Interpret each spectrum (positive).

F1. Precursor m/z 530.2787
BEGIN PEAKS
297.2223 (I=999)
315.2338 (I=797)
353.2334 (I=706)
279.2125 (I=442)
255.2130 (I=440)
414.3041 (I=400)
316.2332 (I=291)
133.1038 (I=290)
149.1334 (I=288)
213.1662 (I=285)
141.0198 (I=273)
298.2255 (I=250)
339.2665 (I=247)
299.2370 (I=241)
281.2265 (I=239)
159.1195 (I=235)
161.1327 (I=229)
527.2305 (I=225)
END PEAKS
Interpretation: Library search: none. Formula: undetermined. By mass alone: 149.1334 C11H17+. It comes off at 268 s.

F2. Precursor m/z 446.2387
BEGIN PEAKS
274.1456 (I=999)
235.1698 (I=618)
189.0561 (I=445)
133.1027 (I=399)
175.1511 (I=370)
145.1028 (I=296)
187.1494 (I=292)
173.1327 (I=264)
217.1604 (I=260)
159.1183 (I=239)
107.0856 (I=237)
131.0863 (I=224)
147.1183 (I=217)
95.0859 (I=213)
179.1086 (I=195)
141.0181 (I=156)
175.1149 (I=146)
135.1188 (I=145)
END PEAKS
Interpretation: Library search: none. Formula: undetermined. By mass alone: 159.1183 C12H15+, 147.1183 C11H15+, 145.1028 C11H13+, 135.1188 C10H15+, 133.1027 C10H13+. It comes off at 242 s.

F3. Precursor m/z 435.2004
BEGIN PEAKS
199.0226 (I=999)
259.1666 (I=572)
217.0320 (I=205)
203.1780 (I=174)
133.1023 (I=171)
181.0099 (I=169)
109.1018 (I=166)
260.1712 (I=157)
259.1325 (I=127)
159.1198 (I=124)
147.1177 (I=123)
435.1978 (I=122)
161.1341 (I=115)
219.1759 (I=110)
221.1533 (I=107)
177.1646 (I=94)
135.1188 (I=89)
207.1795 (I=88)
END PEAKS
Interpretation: Ion C21H32NaO8+, likely [M+Na]+ of C21H32O8; structure open. It comes off at 257 s.
Peaks: m/z 435.1978 C21H32NaO8+ precursor; m/z 259.1325 C14H20NaO3+; m/z 221.1533 C12H22NaO2+; m/z 219.1759 C15H23O+; m/z 199.0226 C6H8NaO6+; m/z 177.1646 C13H21+; m/z 161.1341 C12H17+; m/z 147.1177 C11H15+; m/z 135.1188 C10H15+; m/z 133.1023 C10H13+; m/z 109.1018 C8H13+

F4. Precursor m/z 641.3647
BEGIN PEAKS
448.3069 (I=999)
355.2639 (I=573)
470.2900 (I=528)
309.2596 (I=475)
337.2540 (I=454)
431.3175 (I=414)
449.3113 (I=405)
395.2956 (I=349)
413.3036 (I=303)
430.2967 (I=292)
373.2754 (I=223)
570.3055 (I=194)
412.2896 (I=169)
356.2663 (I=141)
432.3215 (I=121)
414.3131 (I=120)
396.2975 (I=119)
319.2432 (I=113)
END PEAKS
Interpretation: Ion C32H53N2O11+, likely [M+NH4]+ of C32H49NO11; structure open. It comes off at 273 s.
Peaks: m/z 430.2967 C26H40NO4+; m/z 413.3036 C22H41N2O5+; m/z 412.2896 C26H38NO3+; m/z 309.2596 C23H33+
Candidates for C32H49NO11 [M+NH4]+, with the chance of each: CC(CCC(=O)NCC(=O)O)C1CCC2C3CCC4CC(OC(=O)C(O)C(O)C(O)C(O)C=O)CCC4(C)C3CC(=O)C12C (in silico): 0.08; CC(CCC(=O)NCC(=O)O)C1CCC2C3CCC4CC(OC5OC(C(=O)O)C(O)C(O)C5O)CCC4(C)C3CC(=O)C12C (in silico): 0.06; something else: 0.86

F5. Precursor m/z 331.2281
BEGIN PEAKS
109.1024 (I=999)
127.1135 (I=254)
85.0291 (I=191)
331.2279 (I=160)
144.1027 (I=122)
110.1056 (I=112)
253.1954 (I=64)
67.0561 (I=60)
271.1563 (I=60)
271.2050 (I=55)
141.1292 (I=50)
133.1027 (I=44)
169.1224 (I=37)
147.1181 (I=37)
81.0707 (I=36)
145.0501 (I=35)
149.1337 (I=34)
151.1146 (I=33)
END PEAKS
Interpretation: Best ion formula, uncertain: C21H31O3+. A better scan would help confirm this. It comes off at 230 s.
Peaks: m/z 331.2279 C21H31O3+ precursor; m/z 253.1954 C19H25+ (C2H6O3 lost); m/z 141.1292 C9H17O+; m/z 133.1027 C10H13+; m/z 127.1135 C8H15O+; m/z 109.1024 C8H13+; m/z 85.0291 C4H5O2+; m/z 67.0561 C5H7+

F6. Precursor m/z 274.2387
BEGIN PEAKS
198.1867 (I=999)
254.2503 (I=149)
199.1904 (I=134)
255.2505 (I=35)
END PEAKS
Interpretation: Ion C15H32NO3+, likely [M+H]+ of C15H31NO3; structure open. It comes off at 325 s.
Peaks: m/z 198.1867 C12H24NO+ (C3H8O2 lost)

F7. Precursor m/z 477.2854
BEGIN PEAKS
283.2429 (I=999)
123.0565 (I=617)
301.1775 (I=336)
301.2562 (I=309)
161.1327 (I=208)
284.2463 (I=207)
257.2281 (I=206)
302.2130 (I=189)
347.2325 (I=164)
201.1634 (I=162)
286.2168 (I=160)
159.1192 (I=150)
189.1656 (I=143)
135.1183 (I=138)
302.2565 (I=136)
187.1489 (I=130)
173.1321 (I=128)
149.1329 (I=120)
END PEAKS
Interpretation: Best ion formula, uncertain: C27H41O7+. It comes off at 315 s.
Peaks: m/z 301.2562 C21H33O+; m/z 283.2429 C21H31+; m/z 257.2281 C19H29+; m/z 189.1656 C14H21+; m/z 187.1489 C14H19+; m/z 161.1327 C12H17+; m/z 159.1192 C12H15+; m/z 149.1329 C11H17+; m/z 135.1183 C10H15+

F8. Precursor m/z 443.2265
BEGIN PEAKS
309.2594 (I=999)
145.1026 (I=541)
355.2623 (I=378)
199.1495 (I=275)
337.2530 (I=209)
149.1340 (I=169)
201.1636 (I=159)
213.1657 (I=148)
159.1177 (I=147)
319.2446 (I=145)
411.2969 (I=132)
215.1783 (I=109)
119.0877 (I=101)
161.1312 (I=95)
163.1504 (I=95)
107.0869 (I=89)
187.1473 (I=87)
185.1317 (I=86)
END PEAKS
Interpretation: Best ion formula, uncertain: C20H36NaO9+. A better scan would help confirm this. It comes off at 304 s.

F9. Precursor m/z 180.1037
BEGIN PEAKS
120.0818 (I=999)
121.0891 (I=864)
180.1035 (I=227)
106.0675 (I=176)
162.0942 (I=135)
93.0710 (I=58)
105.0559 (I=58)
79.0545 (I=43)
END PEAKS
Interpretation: Ion C10H14NO2+, likely [M+H]+ of C10H13NO2; structure open. It comes off at 253 s.
Peaks: m/z 180.1035 C10H14NO2+ precursor; m/z 120.0818 C8H10N+ (C2H4O2 lost); m/z 93.0710 C7H9+ (C3H5NO2 lost); m/z 79.0545 C6H7+

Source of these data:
Species: Homo sapiens
Instrument: maXis
Study design: Pregnant participants took a probiotic supplement intended to promote a vaginal microbiome associated with lower risk of spontaneous preterm birth. Vaginal swabs, rectal swabs and urine were collected before and after supplementation and profiled by untargeted LC-MS/MS.
This injection: method: C18 RP-UHPLC, positive, Bruker maXis Impact; treatment: after probiotic supplement; material: urine; clinical group: pregnant
Study: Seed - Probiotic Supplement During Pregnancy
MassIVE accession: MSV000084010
